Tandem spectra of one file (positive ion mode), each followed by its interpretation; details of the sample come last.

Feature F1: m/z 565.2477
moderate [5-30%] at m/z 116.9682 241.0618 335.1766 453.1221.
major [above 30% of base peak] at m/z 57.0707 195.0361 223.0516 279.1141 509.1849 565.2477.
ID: No confident formula. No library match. Elutes at 7.0 min.

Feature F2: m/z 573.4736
moderate [5-30%] at m/z 57.0706 [C4H9+] 125.0709 [C6H9N2O+] 208.1442 [C11H18N3O+] 209.1283 [C11H17N2O2+] 218.1284 [C12H16N3O+] 472.3919 [C29H50N3O2+ loss of C5H11NO] 538.4369 [C34H56N3O2+ loss of H2O + NH3] 557.4501.
major [above 30% of base peak] at m/z 292.2016 556.4471 [C34H58N3O3+ loss of NH3].
ID: C34H61N4O3+; most likely C34H57N3O3 as [M+NH4]+. No structure assigned. Elutes at 7.0 min.
Chance of each structure for C34H57N3O3 [M+NH4]+: 0.17 CCCCCCCCC=CCCCCCCCC(=O)Nc1cc(NC(=O)C(C)(C)C)cc(NC(=O)C(C)(C)C)c1 (in silico); 0.83 none of these

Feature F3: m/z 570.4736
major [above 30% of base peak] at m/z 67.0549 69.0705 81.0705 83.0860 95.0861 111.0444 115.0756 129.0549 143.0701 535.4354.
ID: Candidate ion formulas, none certain: C33H64NO6+ (87% of fragment height). Top candidate: [M+NH4]+ of C33H60O6. Under C33H64NO6+: fragment formulas: 535.4354 C33H59O5+, 143.0701 C7H11O3+, 129.0549 C6H9O3+, 115.0756 C6H11O2+, 111.0444 C6H7O2+, 95.0861 C7H11+, 83.0860 C6H11+, 81.0705 C6H9+, 69.0705 C5H9+, 67.0549 C5H7+. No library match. Elutes at 7.0 min.

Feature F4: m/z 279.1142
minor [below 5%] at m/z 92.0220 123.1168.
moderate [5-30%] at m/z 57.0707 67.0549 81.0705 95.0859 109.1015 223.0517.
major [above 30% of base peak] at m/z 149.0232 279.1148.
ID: Mass differences fit C4H8 to 223.0517. Fragments with one fitting formula: 109.1015 C8H13+, 95.0859 C7H11+, 81.0705 C6H9+, 67.0549 C5H7+. Candidate ion formulas, none certain: C15H20O3P+ (76% of fragment height). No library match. Elutes at 7.0 min.

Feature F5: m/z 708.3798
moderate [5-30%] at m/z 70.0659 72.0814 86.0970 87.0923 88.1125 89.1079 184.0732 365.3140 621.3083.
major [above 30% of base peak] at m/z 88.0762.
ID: Fragments with one fitting formula: 89.1079 C4H13N2+, 88.1125 C5H14N+, 88.0762 C4H10NO+, 87.0923 C4H11N2+, 86.0970 C5H12N+, 72.0814 C4H10N+. No confident formula. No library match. Elutes at 7.0 min.

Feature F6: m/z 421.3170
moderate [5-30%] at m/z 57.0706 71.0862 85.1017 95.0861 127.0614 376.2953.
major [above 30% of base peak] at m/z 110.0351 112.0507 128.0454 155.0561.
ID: Fragments with one fitting formula: 112.0507 C4H6N3O+, 110.0351 C4H4N3O+, 95.0861 C7H11+, 85.1017 C6H13+, 71.0862 C5H11+. No confident formula. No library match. Elutes at 7.0 min.

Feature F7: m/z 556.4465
moderate [5-30%] at m/z 57.0706 [C4H9+] 125.0709 [C6H9N2O+] 126.0550 [C6H8NO2+] 208.1441 [C11H18N3O+] 218.1286 [C12H16N3O+] 472.3914 [C29H50N3O2+ loss of C5H8O] 538.4379 [C34H56N3O2+ loss of H2O].
major [above 30% of base peak] at m/z 209.1281 [C11H17N2O2+] 292.2016 556.4484 [C34H58N3O3+ (precursor)].
ID: Best ion formula, uncertain: C34H58N3O3+. Another ion of the same compound would help confirm this. Elutes at 7.0 min.

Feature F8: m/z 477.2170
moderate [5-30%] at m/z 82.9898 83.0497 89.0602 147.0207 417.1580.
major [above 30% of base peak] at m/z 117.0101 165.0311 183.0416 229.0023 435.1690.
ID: Fragments with one fitting formula: 89.0602 C4H9O2+, 83.0497 C5H7O+. Possible markers: 89.0602 (polyethylene glycol unit). No confident formula. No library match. Elutes at 7.0 min.

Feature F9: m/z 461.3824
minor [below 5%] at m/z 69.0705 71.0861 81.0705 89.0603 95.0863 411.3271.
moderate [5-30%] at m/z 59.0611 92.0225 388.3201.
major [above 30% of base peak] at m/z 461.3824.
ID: Fragments with one fitting formula: 95.0863 C7H11+, 89.0603 C4H9O2+, 81.0705 C6H9+, 71.0861 C5H11+, 69.0705 C5H9+. No confident formula. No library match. Elutes at 7.1 min.

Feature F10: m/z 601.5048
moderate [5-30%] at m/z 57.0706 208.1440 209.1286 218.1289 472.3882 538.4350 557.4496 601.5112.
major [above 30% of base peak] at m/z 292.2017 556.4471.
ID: No confident formula. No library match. Elutes at 7.1 min.

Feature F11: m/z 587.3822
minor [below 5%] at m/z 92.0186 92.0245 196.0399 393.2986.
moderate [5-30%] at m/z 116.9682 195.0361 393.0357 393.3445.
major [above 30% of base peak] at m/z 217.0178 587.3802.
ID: Composition C35H52N2NaO4+; not identified further. Another ion of the same compound would help confirm this. Elutes at 7.1 min.

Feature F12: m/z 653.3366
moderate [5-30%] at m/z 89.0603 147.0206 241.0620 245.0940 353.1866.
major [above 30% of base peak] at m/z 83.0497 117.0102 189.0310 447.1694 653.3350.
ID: Fragments with one fitting formula: 89.0603 C4H9O2+, 83.0497 C5H7O+. No confident formula. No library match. Elutes at 7.1 min.

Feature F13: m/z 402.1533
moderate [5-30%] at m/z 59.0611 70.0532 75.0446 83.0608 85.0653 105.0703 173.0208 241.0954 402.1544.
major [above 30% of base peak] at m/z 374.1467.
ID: Fragments with one fitting formula: 105.0703 C8H9+, 85.0653 C5H9O+, 83.0608 C4H7N2+, 75.0446 C3H7O2+. No confident formula. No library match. Elutes at 7.2 min.

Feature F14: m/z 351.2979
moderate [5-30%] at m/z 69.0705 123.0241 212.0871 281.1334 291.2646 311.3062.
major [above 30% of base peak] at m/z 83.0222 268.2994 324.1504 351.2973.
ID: Fragments with one fitting formula: 69.0705 C5H9+. No confident formula. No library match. Elutes at 7.2 min.

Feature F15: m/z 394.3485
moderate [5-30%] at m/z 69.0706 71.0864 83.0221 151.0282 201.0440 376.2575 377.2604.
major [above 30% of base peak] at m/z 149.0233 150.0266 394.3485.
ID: Fragments with one fitting formula: 149.0233 C8H5O3+. Possible markers: 149.0233 (phthalate). No confident formula. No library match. Elutes at 7.2 min.

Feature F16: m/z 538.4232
minor [below 5%] at m/z 59.0611 116.9681.
moderate [5-30%] at m/z 60.0816 [C3H10N+] 86.0970 [C5H12N+] 124.9996 [C2H6O4P+] 184.0732 [C5H15NO4P+] 195.0355.
major [above 30% of base peak] at m/z 104.1073 [C5H14NO+] 538.4235 [C28H61NO6P+ (precursor)].
ID: C28H61NO6P+; most likely C28H60NO6P as [M+H]+. No structure assigned. Likely class: Glycerophospholipids. Elutes at 7.2 min.

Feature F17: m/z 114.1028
minor [below 5%] at m/z 79.0548.
moderate [5-30%] at m/z 55.0187 58.0659 [C3H8N+ loss of C2H4N2] 70.0658 [C4H8N+ loss of CH4N2] 72.0452 72.0814 [C4H10N+ loss of CH2N2] 88.9372 96.0812.
major [above 30% of base peak] at m/z 71.0610 [C3H7N2+ loss of C2H5N] 114.1027 [C5H12N3+ (precursor)].
ID: C5H12N3+; most likely C5H11N3 as [M+H]+. No structure assigned. Elutes at 7.2 min.

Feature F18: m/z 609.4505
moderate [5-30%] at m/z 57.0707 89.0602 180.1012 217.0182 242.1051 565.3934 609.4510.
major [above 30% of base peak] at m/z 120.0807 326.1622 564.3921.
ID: Fragments with one fitting formula: 120.0807 C8H10N+, 89.0602 C4H9O2+. Possible markers: 120.0807 (phenylalanine immonium), 89.0602 (polyethylene glycol unit). No confident formula. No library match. Elutes at 7.2 min.

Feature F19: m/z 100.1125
minor [below 5%] at m/z 57.0343 60.0452 84.0895.
moderate [5-30%] at m/z 55.0551 [C4H7+ loss of C2H7N] 100.1125 [C6H14N+ (precursor)].
major [above 30% of base peak] at m/z 59.0499 83.0861 [C6H11+ loss of NH3].
ID: Composition C6H14N+; not identified further. Elutes at 7.2 min.

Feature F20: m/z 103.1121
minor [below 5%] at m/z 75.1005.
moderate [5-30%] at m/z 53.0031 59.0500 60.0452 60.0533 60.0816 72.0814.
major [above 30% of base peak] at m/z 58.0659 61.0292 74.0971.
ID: Fragments with one fitting formula: 74.0971 C4H12N+, 72.0814 C4H10N+. No confident formula. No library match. Elutes at 7.2 min.

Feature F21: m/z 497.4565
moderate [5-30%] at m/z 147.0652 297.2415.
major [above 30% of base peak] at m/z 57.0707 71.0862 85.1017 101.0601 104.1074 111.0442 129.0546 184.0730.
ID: Fragments with one fitting formula: 129.0546 C6H9O3+, 111.0442 C6H7O2+, 104.1074 C5H14NO+, 101.0601 C5H9O2+, 85.1017 C6H13+, 71.0862 C5H11+. Possible markers: 104.1074 (choline). No confident formula. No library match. Elutes at 7.2 min.

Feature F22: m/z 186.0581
minor [below 5%] at m/z 74.0971 83.0860 [C6H11+ loss of C2HNO2S] 88.0220 [C3H6NS+ loss of C5H6O2] 93.0577 [C6H7N+•] 130.1591 168.0473 [C8H10NOS+ loss of H2O].
moderate [5-30%] at m/z 84.9603 106.0654 [C7H8N+ loss of CH4O2S].
major [above 30% of base peak] at m/z 186.0580 [C8H12NO2S+ (precursor)].
ID: Best ion formula, uncertain: C8H12NO2S+. Elutes at 7.2 min.

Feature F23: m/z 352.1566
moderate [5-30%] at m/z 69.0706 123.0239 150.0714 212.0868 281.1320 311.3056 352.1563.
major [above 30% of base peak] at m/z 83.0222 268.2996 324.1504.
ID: Fragments with one fitting formula: 69.0706 C5H9+. No confident formula. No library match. Elutes at 7.3 min.

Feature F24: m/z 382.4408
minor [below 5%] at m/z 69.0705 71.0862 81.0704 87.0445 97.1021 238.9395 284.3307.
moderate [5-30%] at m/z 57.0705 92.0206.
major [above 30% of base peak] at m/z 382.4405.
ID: Best ion formula, uncertain: C26H56N+. Elutes at 7.3 min.

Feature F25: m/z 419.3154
minor [below 5%] at m/z 92.0238 95.0860 [C7H11+] 116.9685 153.0537 401.3422.
moderate [5-30%] at m/z 92.0192.
major [above 30% of base peak] at m/z 57.0707 [C4H9+] 71.0863 [C5H11+] 85.1017 [C6H13+] 149.0233 [C8H5O3+].
ID: C26H43O4+; most likely C26H42O4 as [M+H]+. No structure assigned. Likely class: Benzene and substituted derivatives. Elutes at 7.3 min.
Chance of each structure for C26H42O4 [M+H]+: 0.30 Diisononyl phthalate, CC(C)CCCCCCOC(=O)c1ccccc1C(=O)OCCCCCCC(C)C; 0.05 Bis(3,5,5-trimethylhexyl) phthalate, CC(CCOC(=O)c1ccccc1C(=O)OCCC(C)CC(C)(C)C)CC(C)(C)C; 0.03 bis(2,4-dimethylheptyl) benzene-1,2-dicarboxylate, CCCC(C)CC(C)COC(=O)c1ccccc1C(=O)OCC(C)CC(C)CCC; 0.62 none of these

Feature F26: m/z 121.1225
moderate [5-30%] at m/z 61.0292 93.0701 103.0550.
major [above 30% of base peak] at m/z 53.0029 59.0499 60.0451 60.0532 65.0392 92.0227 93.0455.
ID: No confident formula. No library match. Elutes at 7.3 min.

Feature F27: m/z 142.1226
minor [below 5%] at m/z 55.0548 92.0205.
moderate [5-30%] at m/z 60.0451 [C2H6NO+ loss of C6H10] 71.0609 72.0450 [C3H6NO+ loss of C5H10] 83.0863 [C6H11+ loss of C2H5NO] 100.1125 [C6H14N+ loss of C2H2O].
major [above 30% of base peak] at m/z 58.0659 [C3H8N+ loss of C5H8O] 84.0813 [C5H10N+ loss of C3H6O] 142.1226 [C8H16NO+ (precursor)].
ID: C8H16NO+; most likely C8H15NO as [M+H]+. No structure assigned. Elutes at 7.3 min.

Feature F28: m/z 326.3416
minor [below 5%] at m/z 69.0705 [C5H9+] 71.0862 [C5H11+] 92.0214 257.2657 283.8283.
moderate [5-30%] at m/z 57.0706 [C4H9+] 88.0762 [C4H10NO+] 98.9846 256.2632 [C16H34NO+ loss of C5H10].
major [above 30% of base peak] at m/z 326.3411 [C21H44NO+ (precursor)].
ID: Tentatively N-(3-methylbutyl)hexadecanamide, CCCCCCCCCCCCCCCC(=O)NCCC(C)C or a related isomer (C21H43NO, [M+H]+). Elutes at 7.3 min.
Chance of each structure for C21H43NO [M+H]+: 0.27 N-(3-methylbutyl)hexadecanamide, CCCCCCCCCCCCCCCC(=O)NCCC(C)C; 0.05 amylamine-C16:0, CCCCCCCCCCCCCCCC(=O)NCCCCC; 0.03 CCCCCCCCCCCCCCCC(=O)NCC(C)CC (in silico); 0.65 none of these

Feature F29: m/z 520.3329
moderate [5-30%] at m/z 60.0815 81.0705 [C6H9+] 93.0702 [C7H9+] 95.0857 [C7H11+] 177.1119 [C8H17O4+] 184.0735 520.3304 [C22H50NO12+ (precursor)].
major [above 30% of base peak] at m/z 89.0602 [C4H9O2+] 133.0858 [C6H13O3+] 503.3073 [C22H47O12+ loss of NH3].
ID: Tentatively undecaethylene glycol, OCCOCCOCCOCCOCCOCCOCCOCCOCCOCCOCCO or a related isomer (C22H46O12, [M+NH4]+). Likely class: Organooxygen compounds. Elutes at 7.3 min.
Chance of each structure for C22H46O12 [M+NH4]+: 0.36 undecaethylene glycol, OCCOCCOCCOCCOCCOCCOCCOCCOCCOCCOCCO; 0.64 none of these

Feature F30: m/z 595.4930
major [above 30% of base peak] at m/z 67.0549 [C5H7+] 69.0706 [C5H9+] 81.0705 [C6H9+] 95.0860 [C7H11+] 97.1019 [C7H13+] 121.1014 [C9H13+] 195.0363 391.3540 559.4717 [C36H63O4+ loss of 2 H2O] 577.4842 [C36H65O5+ loss of H2O].
ID: Best ion formula, uncertain: C36H67O6+. Elutes at 7.4 min.

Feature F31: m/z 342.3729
minor [below 5%] at m/z 283.2613 299.2569.
moderate [5-30%] at m/z 57.0705 [C4H9+] 62.0607 [C2H8NO+] 71.0861 [C5H11+] 85.1015 [C6H13+] 92.0200 324.3618.
major [above 30% of base peak] at m/z 58.0660 [C3H8N+] 342.3725 [C22H48NO+ (precursor)].
ID: C22H48NO+; most likely C22H47NO as [M+H]+. No structure assigned. Likely class: Organonitrogen compounds. Elutes at 7.4 min.

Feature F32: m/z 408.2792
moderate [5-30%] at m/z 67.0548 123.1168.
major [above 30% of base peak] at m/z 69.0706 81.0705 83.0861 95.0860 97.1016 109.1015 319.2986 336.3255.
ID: Fragments with one fitting formula: 123.1168 C9H15+, 109.1015 C8H13+, 97.1016 C7H13+, 95.0860 C7H11+, 83.0861 C6H11+, 81.0705 C6H9+, 69.0706 C5H9+, 67.0548 C5H7+. No confident formula. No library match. Elutes at 7.4 min.

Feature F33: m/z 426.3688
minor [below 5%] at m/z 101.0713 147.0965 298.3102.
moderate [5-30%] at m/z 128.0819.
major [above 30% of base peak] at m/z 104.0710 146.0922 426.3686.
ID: Candidate ion formulas, none certain: C24H48N3O3+ (95% of fragment height). Top candidate: [M+H]+ of C24H47N3O3. Under C24H48N3O3+: peaks explained: 146.0922 C5H12N3O2+, 128.0819 C5H10N3O+, 104.0710 C4H10NO2+. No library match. Elutes at 7.4 min.

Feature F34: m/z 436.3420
minor [below 5%] at m/z 92.0198 150.0262 391.2855 394.3480.
moderate [5-30%] at m/z 57.0707 [C4H9+] 71.0861 [C5H11+] 167.0335 [C8H7O4+] 279.1580 436.3402 [C26H46NO4+ (precursor)].
major [above 30% of base peak] at m/z 149.0231 [C8H5O3+].
ID: C26H46NO4+; most likely C26H42O4 as [M+NH4]+. No structure assigned. Likely class: Benzene and substituted derivatives. Elutes at 7.4 min.
Chance of each structure for C26H42O4 [M+NH4]+: 0.11 Dinonyl phthalate, CCCCCCCCCOC(=O)c1ccccc1C(=O)OCCCCCCCCC; 0.05 Octyl decyl phthalate, CCCCCCCCCCOC(=O)c1ccccc1C(=O)OCCCCCCCC; 0.04 1-O-heptyl 2-O-undecyl benzene-1,2-dicarboxylate, CCCCCCCCCCCOC(=O)c1ccccc1C(=O)OCCCCCCC; 0.03 bis(2-ethylheptyl) benzene-1,2-dicarboxylate, CCCCCC(CC)COC(=O)c1ccccc1C(=O)OCC(CC)CCCCC; 0.77 none of these

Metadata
Species: Homo sapiens
Mass spectrometer: Q-Exactive MS
Study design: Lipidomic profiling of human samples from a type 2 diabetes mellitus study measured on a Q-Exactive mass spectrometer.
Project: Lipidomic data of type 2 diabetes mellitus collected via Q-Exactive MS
